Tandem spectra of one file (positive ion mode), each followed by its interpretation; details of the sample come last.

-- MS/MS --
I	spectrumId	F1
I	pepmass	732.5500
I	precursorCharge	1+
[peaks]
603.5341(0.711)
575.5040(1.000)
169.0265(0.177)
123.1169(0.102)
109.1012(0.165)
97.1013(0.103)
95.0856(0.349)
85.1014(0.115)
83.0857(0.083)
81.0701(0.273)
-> Low-mass fragments fit 123.1169 C9H15+, 109.1012 C8H13+, 97.1013 C7H13+, 95.0856 C7H11+, 85.1014 C6H13+, 83.0857 C6H11+, 81.0701 C6H9+. No confident formula. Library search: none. Elutes at 6.8 min.

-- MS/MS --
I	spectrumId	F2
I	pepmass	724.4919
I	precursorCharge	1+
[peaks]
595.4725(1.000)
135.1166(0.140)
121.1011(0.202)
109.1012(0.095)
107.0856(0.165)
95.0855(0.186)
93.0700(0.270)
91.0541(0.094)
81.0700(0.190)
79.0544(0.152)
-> Ion formula probably C40H71NO8P+. (p = 0.86). Elutes at 6.8 min.

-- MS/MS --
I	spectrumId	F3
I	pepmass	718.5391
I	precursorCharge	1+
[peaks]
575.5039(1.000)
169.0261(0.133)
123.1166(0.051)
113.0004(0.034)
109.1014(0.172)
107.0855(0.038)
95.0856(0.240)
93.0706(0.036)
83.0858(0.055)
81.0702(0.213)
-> Tentatively 1-palmitoyl-2-linoleoyl-glycero-3-phosphoethanol, CCCCCC=CCC=CCCCCCCCC(=O)OC(COC(=O)CCCCCCCCCCCCCCC)COP(=O)(O)OCC or a related isomer (C39H73O8P, [M+NH4]+). Class: Glycerophospholipids. (p = 0.65). Elutes at 6.8 min.
Candidates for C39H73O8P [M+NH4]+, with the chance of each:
  1-palmitoyl-2-linoleoyl-glycero-3-phosphoethanol, CCCCCC=CCC=CCCCCCCCC(=O)OC(COC(=O)CCCCCCCCCCCCCCC)COP(=O)(O)OCC, p=0.65
  CCCCCC=CCC=CCCCCCCCC(=O)OCC(COP(=O)(O)OCC)OC(=O)CCCCCCCCCCCCCCC, p=0.10
  CCCCCCCC=CCCCCCCCC(=O)OCC(COP(=O)(O)OCC)OC(=O)CCCCCCCC=CCCCCCCC, p=0.03
  something else, p=0.22

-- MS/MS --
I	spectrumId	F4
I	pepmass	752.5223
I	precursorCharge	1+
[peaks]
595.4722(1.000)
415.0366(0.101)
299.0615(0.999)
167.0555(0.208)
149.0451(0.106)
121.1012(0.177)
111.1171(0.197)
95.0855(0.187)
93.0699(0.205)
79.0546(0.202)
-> Likely formula C42H71O8P ([M+NH4]+, ion C42H75NO8P+). (p = 0.76). Elutes at 6.8 min.
Candidates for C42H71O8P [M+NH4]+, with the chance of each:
  CCC=CCC=CCC=CCCCCCCCC(=O)OCC(COP(=O)(O)OCCC)OC(=O)CCCCCCCC=CCC=CCC=CCC, p=0.29
  CCC=CCC=CCC=CCC=CCCCCCCC(=O)OC(COC(=O)CCCCCCCC=CCC=CCCCCC)COP(=O)(O)OC, p=0.10
  CCC=CCC=CCC=CCC=CCCCCCCC(=O)OC(COC(=O)CCCCCCCC=CCC=CCCCC)COP(=O)(O)OCC, p=0.08
  CCC=CCC=CCC=CCCCCCCCCCC(=O)OC(COC(=O)CCCCCCCC=CCC=CCC=CCC)COP(=O)(O)OC, p=0.08
  something else, p=0.45

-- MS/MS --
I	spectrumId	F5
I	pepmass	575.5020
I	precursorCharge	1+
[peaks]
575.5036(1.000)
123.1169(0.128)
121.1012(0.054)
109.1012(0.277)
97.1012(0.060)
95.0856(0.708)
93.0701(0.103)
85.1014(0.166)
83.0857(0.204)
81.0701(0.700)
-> Low-mass fragments fit 123.1169 C9H15+, 109.1012 C8H13+, 97.1012 C7H13+, 95.0856 C7H11+, 93.0701 C7H9+, 85.1014 C6H13+, 83.0857 C6H11+, 81.0701 C6H9+. Formula candidates: C37H67O4+ 0.50. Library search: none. Elutes at 6.8 min.

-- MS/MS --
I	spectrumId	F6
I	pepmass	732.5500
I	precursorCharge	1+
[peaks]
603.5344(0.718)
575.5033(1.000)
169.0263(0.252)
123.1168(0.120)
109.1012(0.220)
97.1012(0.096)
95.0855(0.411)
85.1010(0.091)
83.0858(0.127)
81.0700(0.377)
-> Low-mass fragments fit 123.1168 C9H15+, 109.1012 C8H13+, 97.1012 C7H13+, 95.0855 C7H11+, 85.1010 C6H13+, 83.0858 C6H11+, 81.0700 C6H9+. No confident formula. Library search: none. Elutes at 6.8 min.

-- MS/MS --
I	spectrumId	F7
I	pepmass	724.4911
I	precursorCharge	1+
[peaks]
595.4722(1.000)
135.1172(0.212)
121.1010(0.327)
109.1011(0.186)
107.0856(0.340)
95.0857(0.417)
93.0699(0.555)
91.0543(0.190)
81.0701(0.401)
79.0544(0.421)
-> Ion formula probably C40H71NO8P+. (p = 0.86). Elutes at 6.8 min.

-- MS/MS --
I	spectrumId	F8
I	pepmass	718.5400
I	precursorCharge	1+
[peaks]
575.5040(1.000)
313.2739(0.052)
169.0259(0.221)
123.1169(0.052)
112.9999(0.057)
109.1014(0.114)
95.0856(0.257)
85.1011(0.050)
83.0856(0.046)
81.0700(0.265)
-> Tentatively 1-palmitoyl-2-linoleoyl-glycero-3-phosphoethanol, CCCCCC=CCC=CCCCCCCCC(=O)OC(COC(=O)CCCCCCCCCCCCCCC)COP(=O)(O)OCC or a related isomer (C39H73O8P, [M+NH4]+). Class: Glycerophospholipids. (p = 0.64). Elutes at 6.9 min.
Candidates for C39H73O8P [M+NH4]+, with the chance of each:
  1-palmitoyl-2-linoleoyl-glycero-3-phosphoethanol, CCCCCC=CCC=CCCCCCCCC(=O)OC(COC(=O)CCCCCCCCCCCCCCC)COP(=O)(O)OCC, p=0.64
  CCCCCC=CCC=CCCCCCCCC(=O)OCC(COP(=O)(O)OCC)OC(=O)CCCCCCCCCCCCCCC, p=0.10
  CCCCCCCC=CCCCCCCCC(=O)OCC(COP(=O)(O)OCC)OC(=O)CCCCCCCC=CCCCCCCC, p=0.03
  something else, p=0.23

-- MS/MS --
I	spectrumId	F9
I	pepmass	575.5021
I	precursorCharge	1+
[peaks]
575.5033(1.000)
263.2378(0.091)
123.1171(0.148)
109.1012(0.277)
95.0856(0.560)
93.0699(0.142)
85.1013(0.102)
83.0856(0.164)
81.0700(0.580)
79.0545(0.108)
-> Low-mass fragments fit 123.1171 C9H15+, 109.1012 C8H13+, 95.0856 C7H11+, 93.0699 C7H9+, 85.1013 C6H13+, 83.0856 C6H11+, 81.0700 C6H9+, 79.0545 C6H7+. Formula candidates: C37H67O4+ 0.58. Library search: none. Elutes at 6.9 min.

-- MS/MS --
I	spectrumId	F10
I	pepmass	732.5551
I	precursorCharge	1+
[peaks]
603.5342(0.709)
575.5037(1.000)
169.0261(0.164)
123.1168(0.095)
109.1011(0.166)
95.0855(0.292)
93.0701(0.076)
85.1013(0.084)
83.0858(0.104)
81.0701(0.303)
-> Likely formula C40H75O8P ([M+NH4]+, ion C40H79NO8P+). Class: Glycerophospholipids. (p = 0.98). Elutes at 6.9 min.
Candidates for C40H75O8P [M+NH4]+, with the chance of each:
  CCCCCC=CCC=CCCCCCCCC(=O)OC(COC(=O)CCCCCCCCCCCCCCC)COP(=O)(O)OCCC, p=0.30
  CCCCCC=CCC=CCCCCCCCCCC(=O)OC(COC(=O)CCCCCCCCCCCCCCC)COP(=O)(O)OC, p=0.15
  CCCCCCCCC=CCCCCCCCC(=O)OCC(COP(=O)(O)OC)OC(=O)CCCCCCCC=CCCCCCCCC, p=0.12
  something else, p=0.43

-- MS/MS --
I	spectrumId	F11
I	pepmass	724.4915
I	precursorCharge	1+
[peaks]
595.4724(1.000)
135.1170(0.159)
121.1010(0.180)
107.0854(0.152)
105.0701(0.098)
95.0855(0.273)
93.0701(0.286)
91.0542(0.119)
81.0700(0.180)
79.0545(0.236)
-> Ion formula probably C40H71NO8P+. (p = 0.86). Elutes at 6.9 min.

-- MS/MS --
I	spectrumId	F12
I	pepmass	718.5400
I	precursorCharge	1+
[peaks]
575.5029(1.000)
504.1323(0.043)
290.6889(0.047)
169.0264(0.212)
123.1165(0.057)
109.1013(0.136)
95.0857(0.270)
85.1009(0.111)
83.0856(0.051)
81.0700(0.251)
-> Tentatively 1-palmitoyl-2-linoleoyl-glycero-3-phosphoethanol, CCCCCC=CCC=CCCCCCCCC(=O)OC(COC(=O)CCCCCCCCCCCCCCC)COP(=O)(O)OCC or a related isomer (C39H73O8P, [M+NH4]+). (p = 0.65). Elutes at 6.9 min.
Candidates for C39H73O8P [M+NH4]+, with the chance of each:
  1-palmitoyl-2-linoleoyl-glycero-3-phosphoethanol, CCCCCC=CCC=CCCCCCCCC(=O)OC(COC(=O)CCCCCCCCCCCCCCC)COP(=O)(O)OCC, p=0.65
  CCCCCC=CCC=CCCCCCCCC(=O)OCC(COP(=O)(O)OCC)OC(=O)CCCCCCCCCCCCCCC, p=0.10
  CCCCCCCC=CCCCCCCCC(=O)OCC(COP(=O)(O)OCC)OC(=O)CCCCCCCC=CCCCCCCC, p=0.03
  something else, p=0.22

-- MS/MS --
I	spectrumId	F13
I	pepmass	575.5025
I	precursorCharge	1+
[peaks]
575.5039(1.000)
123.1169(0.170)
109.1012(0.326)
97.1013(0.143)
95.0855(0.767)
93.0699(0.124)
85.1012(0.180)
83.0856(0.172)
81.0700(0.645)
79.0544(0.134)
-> Low-mass fragments fit 123.1169 C9H15+, 109.1012 C8H13+, 97.1013 C7H13+, 95.0855 C7H11+, 85.1012 C6H13+, 83.0856 C6H11+, 81.0700 C6H9+, 79.0544 C6H7+. Formula candidates: C37H67O4+ 0.65. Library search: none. Elutes at 7.0 min.

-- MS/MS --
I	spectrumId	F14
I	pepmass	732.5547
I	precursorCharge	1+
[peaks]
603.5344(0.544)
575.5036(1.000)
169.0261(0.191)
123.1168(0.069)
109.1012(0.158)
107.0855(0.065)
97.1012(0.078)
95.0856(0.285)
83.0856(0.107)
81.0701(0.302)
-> Likely formula C40H75O8P ([M+NH4]+, ion C40H79NO8P+). Class: Glycerophospholipids. (p = 0.98). Elutes at 7.0 min.
Candidates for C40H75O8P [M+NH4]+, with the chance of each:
  CCCCCC=CCC=CCCCCCCCC(=O)OC(COC(=O)CCCCCCCCCCCCCCC)COP(=O)(O)OCCC, p=0.30
  CCCCCC=CCC=CCCCCCCCCCC(=O)OC(COC(=O)CCCCCCCCCCCCCCC)COP(=O)(O)OC, p=0.15
  CCCCCCCCC=CCCCCCCCC(=O)OCC(COP(=O)(O)OC)OC(=O)CCCCCCCC=CCCCCCCCC, p=0.12
  something else, p=0.43

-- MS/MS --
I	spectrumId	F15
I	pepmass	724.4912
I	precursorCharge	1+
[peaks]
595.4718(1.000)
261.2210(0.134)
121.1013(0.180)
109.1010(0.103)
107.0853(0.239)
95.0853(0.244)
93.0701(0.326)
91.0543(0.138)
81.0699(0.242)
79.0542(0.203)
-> Ion formula probably C40H71NO8P+. (p = 0.86). Elutes at 7.0 min.

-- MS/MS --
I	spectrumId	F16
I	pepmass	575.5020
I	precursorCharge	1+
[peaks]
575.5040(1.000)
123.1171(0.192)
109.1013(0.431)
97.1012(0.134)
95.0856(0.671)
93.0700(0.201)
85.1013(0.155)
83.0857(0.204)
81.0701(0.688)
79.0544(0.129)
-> Low-mass fragments fit 123.1171 C9H15+, 109.1013 C8H13+, 97.1012 C7H13+, 95.0856 C7H11+, 93.0700 C7H9+, 85.1013 C6H13+, 83.0857 C6H11+, 81.0701 C6H9+. Formula candidates: C37H67O4+ 0.55. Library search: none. Elutes at 7.1 min.

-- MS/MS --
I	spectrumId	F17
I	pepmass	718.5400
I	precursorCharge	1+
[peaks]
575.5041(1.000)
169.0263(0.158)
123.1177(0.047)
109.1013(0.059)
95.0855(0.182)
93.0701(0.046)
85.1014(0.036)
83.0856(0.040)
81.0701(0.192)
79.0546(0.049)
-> Tentatively 1-palmitoyl-2-linoleoyl-glycero-3-phosphoethanol, CCCCCC=CCC=CCCCCCCCC(=O)OC(COC(=O)CCCCCCCCCCCCCCC)COP(=O)(O)OCC or a related isomer (C39H73O8P, [M+NH4]+). (p = 0.64). Elutes at 7.1 min.
Candidates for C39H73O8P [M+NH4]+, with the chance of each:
  1-palmitoyl-2-linoleoyl-glycero-3-phosphoethanol, CCCCCC=CCC=CCCCCCCCC(=O)OC(COC(=O)CCCCCCCCCCCCCCC)COP(=O)(O)OCC, p=0.64
  CCCCCC=CCC=CCCCCCCCC(=O)OCC(COP(=O)(O)OCC)OC(=O)CCCCCCCCCCCCCCC, p=0.10
  CCCCCCCC=CCCCCCCCC(=O)OCC(COP(=O)(O)OCC)OC(=O)CCCCCCCC=CCCCCCCC, p=0.03
  something else, p=0.23

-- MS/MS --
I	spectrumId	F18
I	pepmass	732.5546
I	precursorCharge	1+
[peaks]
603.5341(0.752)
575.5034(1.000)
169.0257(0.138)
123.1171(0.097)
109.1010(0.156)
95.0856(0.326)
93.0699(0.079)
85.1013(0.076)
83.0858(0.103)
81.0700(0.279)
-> Likely formula C40H75O8P ([M+NH4]+, ion C40H79NO8P+). Class: Glycerophospholipids. (p = 0.98). Elutes at 7.1 min.
Candidates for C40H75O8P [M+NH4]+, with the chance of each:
  CCCCCC=CCC=CCCCCCCCC(=O)OC(COC(=O)CCCCCCCCCCCCCCC)COP(=O)(O)OCCC, p=0.30
  CCCCCC=CCC=CCCCCCCCCCC(=O)OC(COC(=O)CCCCCCCCCCCCCCC)COP(=O)(O)OC, p=0.15
  CCCCCCCCC=CCCCCCCCC(=O)OCC(COP(=O)(O)OC)OC(=O)CCCCCCCC=CCCCCCCCC, p=0.12
  something else, p=0.43

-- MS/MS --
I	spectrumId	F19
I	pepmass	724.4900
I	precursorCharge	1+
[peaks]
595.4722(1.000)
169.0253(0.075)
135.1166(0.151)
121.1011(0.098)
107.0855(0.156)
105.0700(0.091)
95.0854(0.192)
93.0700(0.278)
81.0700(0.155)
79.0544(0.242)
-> [M+NH4]+ of C40H67O8P; probably CCC=CCC=CCC=CCCCCCCCC(=O)OCC(COP(=O)(O)OC)OC(=O)CCCCCCCC=CCC=CCC=CCC or a near isomer. (p = 0.79). Elutes at 7.1 min.
Candidates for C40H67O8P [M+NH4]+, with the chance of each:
  CCC=CCC=CCC=CCCCCCCCC(=O)OCC(COP(=O)(O)OC)OC(=O)CCCCCCCC=CCC=CCC=CCC, p=0.79
  something else, p=0.21

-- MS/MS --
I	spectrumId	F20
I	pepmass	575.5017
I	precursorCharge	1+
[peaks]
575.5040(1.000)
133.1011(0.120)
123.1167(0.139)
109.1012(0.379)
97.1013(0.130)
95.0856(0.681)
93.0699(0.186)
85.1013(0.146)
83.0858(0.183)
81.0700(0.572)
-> Low-mass fragments fit 123.1167 C9H15+, 109.1012 C8H13+, 97.1013 C7H13+, 95.0856 C7H11+, 93.0699 C7H9+, 85.1013 C6H13+, 83.0858 C6H11+, 81.0700 C6H9+. Formula candidates: C37H67O4+ 0.49. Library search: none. Elutes at 7.1 min.

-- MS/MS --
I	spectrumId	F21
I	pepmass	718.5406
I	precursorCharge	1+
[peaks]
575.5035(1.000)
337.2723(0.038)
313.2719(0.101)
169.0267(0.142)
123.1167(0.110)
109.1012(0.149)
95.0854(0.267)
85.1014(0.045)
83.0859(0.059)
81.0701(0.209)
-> Tentatively 1-palmitoyl-2-linoleoyl-glycero-3-phosphoethanol, CCCCCC=CCC=CCCCCCCCC(=O)OC(COC(=O)CCCCCCCCCCCCCCC)COP(=O)(O)OCC or a related isomer (C39H73O8P, [M+NH4]+). Class: Glycerophospholipids. (p = 0.65). Elutes at 7.2 min.
Candidates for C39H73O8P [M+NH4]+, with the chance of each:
  1-palmitoyl-2-linoleoyl-glycero-3-phosphoethanol, CCCCCC=CCC=CCCCCCCCC(=O)OC(COC(=O)CCCCCCCCCCCCCCC)COP(=O)(O)OCC, p=0.65
  CCCCCC=CCC=CCCCCCCCC(=O)OCC(COP(=O)(O)OCC)OC(=O)CCCCCCCCCCCCCCC, p=0.10
  CCCCCCCC=CCCCCCCCC(=O)OCC(COP(=O)(O)OCC)OC(=O)CCCCCCCC=CCCCCCCC, p=0.03
  something else, p=0.22

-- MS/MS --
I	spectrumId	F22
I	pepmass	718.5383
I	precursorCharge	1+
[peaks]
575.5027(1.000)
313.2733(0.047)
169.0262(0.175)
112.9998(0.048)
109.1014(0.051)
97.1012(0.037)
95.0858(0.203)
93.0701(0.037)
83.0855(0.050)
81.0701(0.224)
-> Tentatively 1-palmitoyl-2-linoleoyl-glycero-3-phosphoethanol, CCCCCC=CCC=CCCCCCCCC(=O)OC(COC(=O)CCCCCCCCCCCCCCC)COP(=O)(O)OCC or a related isomer (C39H73O8P, [M+NH4]+). Class: Glycerophospholipids. (p = 0.64). Elutes at 7.2 min.
Candidates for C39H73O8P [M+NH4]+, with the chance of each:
  1-palmitoyl-2-linoleoyl-glycero-3-phosphoethanol, CCCCCC=CCC=CCCCCCCCC(=O)OC(COC(=O)CCCCCCCCCCCCCCC)COP(=O)(O)OCC, p=0.64
  CCCCCC=CCC=CCCCCCCCC(=O)OCC(COP(=O)(O)OCC)OC(=O)CCCCCCCCCCCCCCC, p=0.10
  CCCCCCCC=CCCCCCCCC(=O)OCC(COP(=O)(O)OCC)OC(=O)CCCCCCCC=CCCCCCCC, p=0.03
  something else, p=0.23

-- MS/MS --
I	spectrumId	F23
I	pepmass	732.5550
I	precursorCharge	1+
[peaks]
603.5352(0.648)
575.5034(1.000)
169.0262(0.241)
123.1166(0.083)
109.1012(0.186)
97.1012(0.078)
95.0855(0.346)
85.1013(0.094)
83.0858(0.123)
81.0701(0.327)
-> Likely formula C40H75O8P ([M+NH4]+, ion C40H79NO8P+). Class: Glycerophospholipids. (p = 0.98). Elutes at 7.2 min.
Candidates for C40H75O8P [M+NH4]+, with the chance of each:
  CCCCCC=CCC=CCCCCCCCC(=O)OC(COC(=O)CCCCCCCCCCCCCCC)COP(=O)(O)OCCC, p=0.30
  CCCCCC=CCC=CCCCCCCCCCC(=O)OC(COC(=O)CCCCCCCCCCCCCCC)COP(=O)(O)OC, p=0.15
  CCCCCCCCC=CCCCCCCCC(=O)OCC(COP(=O)(O)OC)OC(=O)CCCCCCCC=CCCCCCCCC, p=0.12
  something else, p=0.43

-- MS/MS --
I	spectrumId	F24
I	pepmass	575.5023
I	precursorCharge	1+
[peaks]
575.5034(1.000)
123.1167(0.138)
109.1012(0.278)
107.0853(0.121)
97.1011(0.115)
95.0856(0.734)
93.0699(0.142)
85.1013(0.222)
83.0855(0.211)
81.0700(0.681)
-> Low-mass fragments fit 123.1167 C9H15+, 109.1012 C8H13+, 107.0853 C8H11+, 95.0856 C7H11+, 93.0699 C7H9+, 85.1013 C6H13+, 83.0855 C6H11+, 81.0700 C6H9+. Formula candidates: C37H67O4+ 0.67. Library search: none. Elutes at 7.2 min.

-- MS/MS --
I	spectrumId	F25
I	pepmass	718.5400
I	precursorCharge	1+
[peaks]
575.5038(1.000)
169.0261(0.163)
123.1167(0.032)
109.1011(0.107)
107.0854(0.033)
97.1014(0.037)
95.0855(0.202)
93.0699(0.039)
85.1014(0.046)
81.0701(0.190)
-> Tentatively 1-palmitoyl-2-linoleoyl-glycero-3-phosphoethanol, CCCCCC=CCC=CCCCCCCCC(=O)OC(COC(=O)CCCCCCCCCCCCCCC)COP(=O)(O)OCC or a related isomer (C39H73O8P, [M+NH4]+). Class: Glycerophospholipids. (p = 0.64). Elutes at 7.3 min.
Candidates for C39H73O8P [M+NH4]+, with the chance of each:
  1-palmitoyl-2-linoleoyl-glycero-3-phosphoethanol, CCCCCC=CCC=CCCCCCCCC(=O)OC(COC(=O)CCCCCCCCCCCCCCC)COP(=O)(O)OCC, p=0.64
  CCCCCC=CCC=CCCCCCCCC(=O)OCC(COP(=O)(O)OCC)OC(=O)CCCCCCCCCCCCCCC, p=0.10
  CCCCCCCC=CCCCCCCCC(=O)OCC(COP(=O)(O)OCC)OC(=O)CCCCCCCC=CCCCCCCC, p=0.03
  something else, p=0.23

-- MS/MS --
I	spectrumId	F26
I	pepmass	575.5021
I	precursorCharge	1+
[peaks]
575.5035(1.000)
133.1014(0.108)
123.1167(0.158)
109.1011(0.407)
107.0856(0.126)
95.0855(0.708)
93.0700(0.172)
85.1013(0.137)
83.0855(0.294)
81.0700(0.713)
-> Low-mass fragments fit 123.1167 C9H15+, 109.1011 C8H13+, 107.0856 C8H11+, 95.0855 C7H11+, 93.0700 C7H9+, 85.1013 C6H13+, 83.0855 C6H11+, 81.0700 C6H9+. Formula candidates: C37H67O4+ 0.48. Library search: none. Elutes at 7.3 min.

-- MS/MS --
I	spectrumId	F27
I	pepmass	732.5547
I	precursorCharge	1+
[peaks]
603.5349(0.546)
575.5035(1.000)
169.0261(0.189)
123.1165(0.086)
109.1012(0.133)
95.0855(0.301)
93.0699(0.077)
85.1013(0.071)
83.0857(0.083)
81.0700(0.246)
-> Likely formula C40H75O8P ([M+NH4]+, ion C40H79NO8P+). Class: Glycerophospholipids. (p = 0.98). Elutes at 7.4 min.
Candidates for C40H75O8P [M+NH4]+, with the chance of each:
  CCCCCC=CCC=CCCCCCCCC(=O)OC(COC(=O)CCCCCCCCCCCCCCC)COP(=O)(O)OCCC, p=0.30
  CCCCCC=CCC=CCCCCCCCCCC(=O)OC(COC(=O)CCCCCCCCCCCCCCC)COP(=O)(O)OC, p=0.15
  CCCCCCCCC=CCCCCCCCC(=O)OCC(COP(=O)(O)OC)OC(=O)CCCCCCCC=CCCCCCCCC, p=0.12
  something else, p=0.43

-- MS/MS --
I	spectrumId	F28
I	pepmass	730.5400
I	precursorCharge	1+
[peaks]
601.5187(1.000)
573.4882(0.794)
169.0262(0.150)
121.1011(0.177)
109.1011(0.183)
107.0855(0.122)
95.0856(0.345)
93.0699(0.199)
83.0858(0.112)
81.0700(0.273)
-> Ion formula probably C40H77NO8P+. (p = 0.55). Elutes at 7.4 min.

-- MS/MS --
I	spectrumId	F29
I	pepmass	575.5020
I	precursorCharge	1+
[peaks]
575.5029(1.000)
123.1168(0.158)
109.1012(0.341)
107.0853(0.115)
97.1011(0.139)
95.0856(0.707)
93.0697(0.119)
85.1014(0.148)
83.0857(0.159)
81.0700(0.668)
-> Ion formula probably C37H67O4+. The call may need more than this one scan. (p = 0.70). Elutes at 7.4 min.

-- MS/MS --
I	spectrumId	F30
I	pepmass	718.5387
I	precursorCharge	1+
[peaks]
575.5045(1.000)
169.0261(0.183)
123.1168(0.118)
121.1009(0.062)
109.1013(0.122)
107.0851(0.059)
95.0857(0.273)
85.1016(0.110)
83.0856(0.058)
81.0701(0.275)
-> Tentatively 1-palmitoyl-2-linoleoyl-glycero-3-phosphoethanol, CCCCCC=CCC=CCCCCCCCC(=O)OC(COC(=O)CCCCCCCCCCCCCCC)COP(=O)(O)OCC or a related isomer (C39H73O8P, [M+NH4]+). (p = 0.64). Elutes at 7.4 min.
Candidates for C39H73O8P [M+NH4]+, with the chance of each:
  1-palmitoyl-2-linoleoyl-glycero-3-phosphoethanol, CCCCCC=CCC=CCCCCCCCC(=O)OC(COC(=O)CCCCCCCCCCCCCCC)COP(=O)(O)OCC, p=0.64
  CCCCCC=CCC=CCCCCCCCC(=O)OCC(COP(=O)(O)OCC)OC(=O)CCCCCCCCCCCCCCC, p=0.10
  CCCCCCCC=CCCCCCCCC(=O)OCC(COP(=O)(O)OCC)OC(=O)CCCCCCCC=CCCCCCCC, p=0.03
  something else, p=0.23

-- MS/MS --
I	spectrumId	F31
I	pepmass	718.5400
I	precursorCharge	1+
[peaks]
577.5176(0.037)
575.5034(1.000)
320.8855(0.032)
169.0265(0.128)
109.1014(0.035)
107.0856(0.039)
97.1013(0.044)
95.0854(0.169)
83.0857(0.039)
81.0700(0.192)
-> Tentatively 1-palmitoyl-2-linoleoyl-glycero-3-phosphoethanol, CCCCCC=CCC=CCCCCCCCC(=O)OC(COC(=O)CCCCCCCCCCCCCCC)COP(=O)(O)OCC or a related isomer (C39H73O8P, [M+NH4]+). Class: Glycerophospholipids. (p = 0.65). Elutes at 7.4 min.
Candidates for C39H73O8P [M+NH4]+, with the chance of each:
  1-palmitoyl-2-linoleoyl-glycero-3-phosphoethanol, CCCCCC=CCC=CCCCCCCCC(=O)OC(COC(=O)CCCCCCCCCCCCCCC)COP(=O)(O)OCC, p=0.65
  CCCCCC=CCC=CCCCCCCCC(=O)OCC(COP(=O)(O)OCC)OC(=O)CCCCCCCCCCCCCCC, p=0.10
  CCCCCCCC=CCCCCCCCC(=O)OCC(COP(=O)(O)OCC)OC(=O)CCCCCCCC=CCCCCCCC, p=0.03
  something else, p=0.22

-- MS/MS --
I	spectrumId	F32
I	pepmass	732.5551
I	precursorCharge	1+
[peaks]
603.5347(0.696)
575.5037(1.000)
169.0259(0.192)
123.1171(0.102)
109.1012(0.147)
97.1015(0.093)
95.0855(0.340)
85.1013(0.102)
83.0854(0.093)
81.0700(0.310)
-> Likely formula C40H75O8P ([M+NH4]+, ion C40H79NO8P+). Class: Glycerophospholipids. (p = 0.98). Elutes at 7.5 min.
Candidates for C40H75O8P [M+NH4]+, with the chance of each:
  CCCCCC=CCC=CCCCCCCCC(=O)OC(COC(=O)CCCCCCCCCCCCCCC)COP(=O)(O)OCCC, p=0.30
  CCCCCC=CCC=CCCCCCCCCCC(=O)OC(COC(=O)CCCCCCCCCCCCCCC)COP(=O)(O)OC, p=0.15
  CCCCCCCCC=CCCCCCCCC(=O)OCC(COP(=O)(O)OC)OC(=O)CCCCCCCC=CCCCCCCCC, p=0.12
  something else, p=0.43

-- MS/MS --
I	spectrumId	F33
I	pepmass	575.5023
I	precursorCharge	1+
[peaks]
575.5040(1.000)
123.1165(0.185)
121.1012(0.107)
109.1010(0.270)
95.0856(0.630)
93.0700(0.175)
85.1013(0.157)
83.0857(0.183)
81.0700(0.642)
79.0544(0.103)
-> Ion formula probably C37H67O4+. The call may need more than this one scan. (p = 0.68). Elutes at 7.5 min.

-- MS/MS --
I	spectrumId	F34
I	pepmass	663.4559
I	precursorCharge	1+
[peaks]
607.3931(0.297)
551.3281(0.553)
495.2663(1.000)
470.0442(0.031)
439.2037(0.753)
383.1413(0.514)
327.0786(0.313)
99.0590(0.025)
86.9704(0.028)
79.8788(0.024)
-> Precursor loses C4H8 to 607.3931. Likely Tris(2,4-di-tert-butylphenyl)phosphate, CC(C)(C)c1ccc(OP(=O)(Oc2ccc(C(C)(C)C)cc2C(C)(C)C)Oc2ccc(C(C)(C)C)cc2C(C)(C)C)c(C(C)(C)C)c1 (C42H63O4P, [M+H]+). Class: Organic phosphoric acids and derivatives. (p = 0.76). Elutes at 7.5 min.
Candidates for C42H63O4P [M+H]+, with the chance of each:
  Tris(2,4-di-tert-butylphenyl)phosphate, CC(C)(C)c1ccc(OP(=O)(Oc2ccc(C(C)(C)C)cc2C(C)(C)C)Oc2ccc(C(C)(C)C)cc2C(C)(C)C)c(C(C)(C)C)c1, p=0.76
  tris(3,5-ditert-butylphenyl) phosphate, CC(C)(C)c1cc(OP(=O)(Oc2cc(C(C)(C)C)cc(C(C)(C)C)c2)Oc2cc(C(C)(C)C)cc(C(C)(C)C)c2)cc(C(C)(C)C)c1, p=0.04
  something else, p=0.20

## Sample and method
Organism or sample type: Cucumis melo and Pseudomonas chlororaphis
MS platform: Q Exactive
Preparation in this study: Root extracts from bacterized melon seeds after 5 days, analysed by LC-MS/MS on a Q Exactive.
Sample: strain: FZB42; time: 5 days; setting: root position: inicio; material: seed root
Project: Bacterized roots 3
